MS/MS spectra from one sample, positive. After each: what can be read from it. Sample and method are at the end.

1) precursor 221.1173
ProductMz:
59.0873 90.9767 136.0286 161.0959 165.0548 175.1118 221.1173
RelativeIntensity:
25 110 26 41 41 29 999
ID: Neutral losses: CH2O2 to 175.1118, C4H8 to 165.0548, C2H4O2 to 161.0959. Assigned ions: 175.1118 C12H15O+, 165.0548 C9H9O3+, 161.0959 C11H13O+. Ion formula probably C13H17O3+. Elutes at 26.6 min. CE 23.

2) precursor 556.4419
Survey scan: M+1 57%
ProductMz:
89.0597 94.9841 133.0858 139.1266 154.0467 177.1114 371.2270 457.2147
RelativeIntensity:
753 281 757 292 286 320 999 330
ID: Assigned ions: 371.2270 C16H35O9+, 133.0858 C6H13O3+. [M+NH4]+ of C28H58O9; a weak lead is Octaethylene glycol monododecyl ether, CCCCCCCCCCCCOCCOCCOCCOCCOCCOCCOCCOCCO or something close to it. Estimated probability 0.63. Elutes at 26.7 min. CE 23.
Candidates for C28H58O9 [M+NH4]+, with the chance of each: Octaethylene glycol monododecyl ether, CCCCCCCCCCCCOCCOCCOCCOCCOCCOCCOCCOCCO, p=0.63; other, p=0.37

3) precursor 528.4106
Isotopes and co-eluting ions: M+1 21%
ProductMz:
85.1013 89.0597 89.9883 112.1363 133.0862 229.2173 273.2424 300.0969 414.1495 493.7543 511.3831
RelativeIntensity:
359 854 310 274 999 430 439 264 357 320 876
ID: Neutral losses: NH3 to 511.3831. Peaks explained: 511.3831 C26H55O9+, 133.0862 C6H13O3+, 89.0597 C4H9O2+. [M+NH4]+ of C26H54O9; a weak lead is CCCCCCCCCCOCCOCCOCCOCCOCCOCCOCCOCCO or something close to it. Estimated probability 0.65. Elutes at 26.7 min. CE 23.
Candidates for C26H54O9 [M+NH4]+, with the chance of each: CCCCCCCCCCOCCOCCOCCOCCOCCOCCOCCOCCO, p=0.65; other, p=0.35

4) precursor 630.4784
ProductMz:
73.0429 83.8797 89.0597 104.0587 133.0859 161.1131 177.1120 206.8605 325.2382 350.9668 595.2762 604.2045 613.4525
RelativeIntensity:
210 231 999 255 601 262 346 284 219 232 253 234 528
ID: Neutral losses: NH3 to 613.4525. Fragment formulas: 613.4525 C31H65O11+, 325.2382 C19H33O4+, 177.1120 C8H17O4+, 133.0859 C6H13O3+, 89.0597 C4H9O2+. Ion formula probably C31H68NO11+. Estimated probability 0.66. Elutes at 26.7 min. CE 23.

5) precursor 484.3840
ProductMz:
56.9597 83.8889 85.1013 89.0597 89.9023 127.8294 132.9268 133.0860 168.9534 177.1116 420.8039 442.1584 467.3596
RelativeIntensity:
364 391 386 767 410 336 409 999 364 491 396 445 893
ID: Fragments: 177.1116 C8H17O4+, 133.0860 C6H13O3+, 89.0597 C4H9O2+, 85.1013 C6H13+. Ion formula probably C24H54NO8+. The spectrum may be mixed. Elutes at 26.7 min. CE 23.

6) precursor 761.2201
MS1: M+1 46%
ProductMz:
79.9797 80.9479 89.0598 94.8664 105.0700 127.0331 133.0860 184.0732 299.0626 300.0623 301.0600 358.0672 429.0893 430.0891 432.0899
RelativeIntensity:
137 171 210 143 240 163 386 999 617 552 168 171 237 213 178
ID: No confident formula. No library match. Elutes at 26.7 min. CE 23.

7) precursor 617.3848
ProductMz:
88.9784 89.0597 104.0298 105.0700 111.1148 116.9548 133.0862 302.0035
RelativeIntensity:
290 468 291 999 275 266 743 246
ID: No confident formula. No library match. The spectrum may be mixed. Elutes at 26.7 min. CE 23.

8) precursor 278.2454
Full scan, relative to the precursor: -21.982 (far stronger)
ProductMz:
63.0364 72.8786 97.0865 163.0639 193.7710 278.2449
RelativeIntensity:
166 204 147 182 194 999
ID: Ion formula probably C16H33NNaO+. Another ion of the same compound would help confirm this. Elutes at 26.7 min. CE 23.

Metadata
Source: Homo sapiens
Acquired on: Thermo Orbitrap Exploris 240
Material: cultured fibroblast cells
Strain: HFF-hTERT fibroblasts
Time: 24 hours post infection
Treatment: HCMV infection (TB40/E-GFP)
This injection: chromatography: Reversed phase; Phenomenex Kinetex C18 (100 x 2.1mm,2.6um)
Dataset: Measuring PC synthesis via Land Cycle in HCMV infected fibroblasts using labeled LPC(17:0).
